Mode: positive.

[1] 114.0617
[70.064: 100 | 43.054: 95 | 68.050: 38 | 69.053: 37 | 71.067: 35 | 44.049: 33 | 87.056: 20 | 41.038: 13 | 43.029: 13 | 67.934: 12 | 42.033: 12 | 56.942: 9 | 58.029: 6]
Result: Fragments with one fitting formula: 44.049 C2H6N+. No formula scored well. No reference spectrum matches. It comes off at 36.6 min.

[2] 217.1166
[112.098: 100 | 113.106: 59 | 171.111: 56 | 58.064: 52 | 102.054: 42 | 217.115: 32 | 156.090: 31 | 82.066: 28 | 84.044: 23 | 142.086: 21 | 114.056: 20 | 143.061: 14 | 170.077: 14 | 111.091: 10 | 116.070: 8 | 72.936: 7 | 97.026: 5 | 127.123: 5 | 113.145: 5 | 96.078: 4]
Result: Neutral losses: CH2O2 to 171.111, C2H5NO2 to 142.086. Fragments with one fitting formula: 102.054 C4H8NO2+, 84.044 C4H6NO+. No formula scored well. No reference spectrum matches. It comes off at 36.7 min.

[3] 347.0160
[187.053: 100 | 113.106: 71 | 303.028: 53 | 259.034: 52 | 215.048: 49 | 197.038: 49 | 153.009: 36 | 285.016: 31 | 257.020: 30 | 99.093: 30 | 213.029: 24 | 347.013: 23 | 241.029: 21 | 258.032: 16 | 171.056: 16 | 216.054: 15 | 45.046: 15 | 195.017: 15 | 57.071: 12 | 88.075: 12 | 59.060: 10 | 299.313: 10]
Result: Fragments with one fitting formula: 88.075 C4H10NO+, 59.060 C2H7N2+. No formula scored well. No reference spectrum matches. It comes off at 37.1 min.

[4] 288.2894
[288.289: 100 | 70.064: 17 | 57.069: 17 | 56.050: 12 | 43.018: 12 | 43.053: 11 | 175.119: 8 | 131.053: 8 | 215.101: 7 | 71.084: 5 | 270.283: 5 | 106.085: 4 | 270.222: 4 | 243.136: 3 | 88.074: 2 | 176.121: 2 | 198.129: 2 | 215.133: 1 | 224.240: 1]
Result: Composition C17H38NO2+; not identified further. It comes off at 37.2 min.

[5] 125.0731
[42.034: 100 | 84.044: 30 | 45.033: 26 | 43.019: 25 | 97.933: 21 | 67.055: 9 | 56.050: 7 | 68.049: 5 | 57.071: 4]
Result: Fragments with one fitting formula: 42.034 C2H4N+. No formula scored well. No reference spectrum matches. It comes off at 37.3 min.

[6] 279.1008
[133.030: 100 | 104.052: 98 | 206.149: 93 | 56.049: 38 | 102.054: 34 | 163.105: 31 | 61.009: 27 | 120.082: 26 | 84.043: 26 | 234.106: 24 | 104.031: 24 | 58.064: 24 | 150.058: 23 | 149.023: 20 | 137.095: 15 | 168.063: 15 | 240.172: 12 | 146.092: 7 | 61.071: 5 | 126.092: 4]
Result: Composition C10H19N2O5S+; not identified further. It comes off at 37.5 min.

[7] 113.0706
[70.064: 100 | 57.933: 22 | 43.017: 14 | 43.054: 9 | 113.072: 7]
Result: Ion C5H9N2O+, likely [M+H]+ of C5H8N2O; structure open. (p = 0.78). It comes off at 37.5 min.
Fragment ions: 113.072 precursor; 70.064 C4H8N+ (HNCO lost); 43.054 C3H7+ (C2H2N2O lost); 43.017 C2H3O+ (C3H6N2 lost)

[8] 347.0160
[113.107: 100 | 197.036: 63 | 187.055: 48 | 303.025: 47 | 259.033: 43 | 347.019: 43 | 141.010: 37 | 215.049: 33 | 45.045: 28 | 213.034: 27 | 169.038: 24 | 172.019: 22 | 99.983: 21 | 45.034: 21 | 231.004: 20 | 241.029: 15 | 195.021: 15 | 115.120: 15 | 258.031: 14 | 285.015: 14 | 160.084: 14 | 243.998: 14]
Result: Fragments with one fitting formula: 113.107 C6H13N2+, 45.034 C2H5O+. No formula scored well. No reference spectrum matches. It comes off at 37.6 min.

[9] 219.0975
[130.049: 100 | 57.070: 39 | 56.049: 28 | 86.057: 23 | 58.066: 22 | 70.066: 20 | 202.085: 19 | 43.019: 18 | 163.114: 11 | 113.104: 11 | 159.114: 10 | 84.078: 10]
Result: Ion C8H15N2O5+, likely [M+H]+ of C8H14N2O5; structure open. (p = 0.76). It comes off at 37.7 min.
Fragment ions: 130.049 C5H8NO3+ (C3H7NO2 lost); 58.066 C3H8N+; 57.070 C4H9+; 56.049 C3H6N+
Possible structures for C8H14N2O5 [M+H]+ (probability): 28% Alanine glutamate, CC(N)C(=O)NC(CCC(=O)O)C(=O)O; 11% CC(NC(=O)CCC(N)C(=O)O)C(=O)O; 5% 5-amino-2-[[(1R)-1-carboxyethyl]amino]-5-oxopentanoic acid, CC(NC(CCC(N)=O)C(=O)O)C(=O)O; 5% gamma-glutamyl-beta-alanine, NC(CCC(=O)NCCC(=O)O)C(=O)O; 51% other

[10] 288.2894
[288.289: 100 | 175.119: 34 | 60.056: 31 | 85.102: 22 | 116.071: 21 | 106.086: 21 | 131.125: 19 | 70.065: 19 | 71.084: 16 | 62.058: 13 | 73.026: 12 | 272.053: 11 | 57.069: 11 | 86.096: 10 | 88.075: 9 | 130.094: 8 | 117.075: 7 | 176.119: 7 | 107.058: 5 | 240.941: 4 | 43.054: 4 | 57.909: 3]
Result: Best ion formula, uncertain: C17H38NO2+. It comes off at 37.8 min.

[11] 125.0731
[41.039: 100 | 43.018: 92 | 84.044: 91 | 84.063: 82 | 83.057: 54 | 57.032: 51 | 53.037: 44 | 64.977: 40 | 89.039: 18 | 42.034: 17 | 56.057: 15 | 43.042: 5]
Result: Fragments with one fitting formula: 41.039 C3H5+. No formula scored well. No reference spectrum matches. It comes off at 38.1 min.

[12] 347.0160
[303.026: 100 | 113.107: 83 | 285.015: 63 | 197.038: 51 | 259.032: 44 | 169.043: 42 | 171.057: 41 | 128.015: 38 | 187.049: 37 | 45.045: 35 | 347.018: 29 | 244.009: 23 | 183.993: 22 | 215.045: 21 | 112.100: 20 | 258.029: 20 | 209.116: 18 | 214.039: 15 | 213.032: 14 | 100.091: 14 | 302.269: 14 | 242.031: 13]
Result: Neutral losses: CO2 to 303.026. Fragments with one fitting formula: 113.107 C6H13N2+. No formula scored well. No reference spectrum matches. It comes off at 38.1 min.

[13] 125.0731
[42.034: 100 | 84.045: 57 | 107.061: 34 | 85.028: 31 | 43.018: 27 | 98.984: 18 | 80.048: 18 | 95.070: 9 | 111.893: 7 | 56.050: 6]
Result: Fragments with one fitting formula: 56.050 C3H6N+, 43.018 C2H3O+. No formula scored well. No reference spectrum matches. It comes off at 38.2 min.

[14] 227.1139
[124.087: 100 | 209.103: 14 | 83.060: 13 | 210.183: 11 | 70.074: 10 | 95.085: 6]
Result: Ion C9H15N4O3+, likely [M+H]+ of C9H14N4O3; structure open. Likely class: Carboxylic acids and derivatives. (p = 0.80). It comes off at 38.2 min.
Fragment ions: 209.103 C9H13N4O2+ (H2O lost); 124.087 C6H10N3+; 95.085 C7H11+; 83.060 C4H7N2+
Possible structures for C9H14N4O3 [M+H]+ (probability): 9% CNC(Cc1cnc[nH]1)C(=O)NCC(=O)O; 5% Cn1cncc1CC(N)C(=O)NCC(=O)O (in silico); 3% Cn1cnc(CC(N)C(=O)NCC(=O)O)c1 (in silico); 83% other

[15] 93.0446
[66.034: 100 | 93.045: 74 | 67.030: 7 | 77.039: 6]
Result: Ion C5H5N2+, likely [M+H]+ of C5H4N2; structure open. (p = 0.88). It comes off at 38.2 min.
Fragment ions: 93.045 precursor; 67.030 C3H3N2+ (C2H2 lost); 66.034 C4H4N+ (HCN lost)

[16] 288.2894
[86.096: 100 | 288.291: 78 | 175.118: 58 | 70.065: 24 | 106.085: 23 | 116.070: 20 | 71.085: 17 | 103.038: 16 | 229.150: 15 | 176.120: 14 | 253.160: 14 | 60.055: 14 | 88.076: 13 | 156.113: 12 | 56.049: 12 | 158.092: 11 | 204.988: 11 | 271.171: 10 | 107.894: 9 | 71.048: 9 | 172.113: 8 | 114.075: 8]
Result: Composition C17H38NO2+; not identified further. It comes off at 38.4 min.

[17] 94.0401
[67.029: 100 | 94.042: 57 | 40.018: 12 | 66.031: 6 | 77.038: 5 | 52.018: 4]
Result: Neutral losses: HCN to 67.029. Candidate ion formulas, none certain: C4H4N3+, score 0.84. The first would be C4H3N3 as [M+H]+. If C4H4N3+: peaks explained: 67.029 C3H3N2+, 52.018 C3H2N+, 40.018 C2H2N+. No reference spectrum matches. It comes off at 38.5 min.

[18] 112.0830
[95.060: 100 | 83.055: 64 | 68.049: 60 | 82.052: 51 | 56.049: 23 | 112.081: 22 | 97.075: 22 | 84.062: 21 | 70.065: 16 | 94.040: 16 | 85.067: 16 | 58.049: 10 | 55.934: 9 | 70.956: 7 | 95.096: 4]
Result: No formula scored well. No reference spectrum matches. It comes off at 38.5 min.

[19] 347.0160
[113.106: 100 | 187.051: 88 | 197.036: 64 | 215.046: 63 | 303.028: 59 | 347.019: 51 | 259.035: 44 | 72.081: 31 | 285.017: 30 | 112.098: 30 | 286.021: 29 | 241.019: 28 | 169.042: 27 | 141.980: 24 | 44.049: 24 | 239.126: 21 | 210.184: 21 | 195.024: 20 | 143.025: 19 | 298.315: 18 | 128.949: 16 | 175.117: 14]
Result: Fragments with one fitting formula: 72.081 C4H10N+, 44.049 C2H6N+. No formula scored well. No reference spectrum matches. It comes off at 38.6 min.

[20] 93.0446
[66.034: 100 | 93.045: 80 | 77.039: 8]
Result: Ion C5H5N2+, likely [M+H]+ of C5H4N2; structure open. (p = 0.88). It comes off at 38.8 min.
Fragment ions: 93.045 precursor; 66.034 C4H4N+ (HCN lost)

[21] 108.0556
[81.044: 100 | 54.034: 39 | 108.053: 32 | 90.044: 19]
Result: Ion C5H6N3+, likely [M+H]+ of C5H5N3; structure open. This scan alone may not settle the call. (p = 0.70). It comes off at 38.8 min.
Fragment ions: 81.044 C4H5N2+ (HCN lost); 54.034 C3H4N+ (C2H2N2 lost)

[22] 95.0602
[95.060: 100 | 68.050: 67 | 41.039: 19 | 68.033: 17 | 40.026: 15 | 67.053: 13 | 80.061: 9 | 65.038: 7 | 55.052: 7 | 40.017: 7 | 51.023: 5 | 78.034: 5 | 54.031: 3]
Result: Ion C5H7N2+, likely [M+H]+ of C5H6N2; structure open. This scan alone may not settle the call. (p = 0.92). It comes off at 39.1 min.
Fragment ions: 95.060 precursor; 78.034 C5H4N+ (NH3 lost); 68.050 C4H6N+ (HCN lost); 51.023 C4H3+ (CH4N2 lost); 41.039 C3H5+ (C2H2N2 lost); 40.017 C2H2N+ (C3H5N lost)

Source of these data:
Sample origin: Homo sapiens
Instrument: 6545 Q-TOF LC/MS
Study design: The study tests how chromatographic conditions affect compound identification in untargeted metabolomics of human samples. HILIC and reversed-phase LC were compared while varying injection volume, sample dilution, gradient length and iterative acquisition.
Dose: 10 uL injection
Study: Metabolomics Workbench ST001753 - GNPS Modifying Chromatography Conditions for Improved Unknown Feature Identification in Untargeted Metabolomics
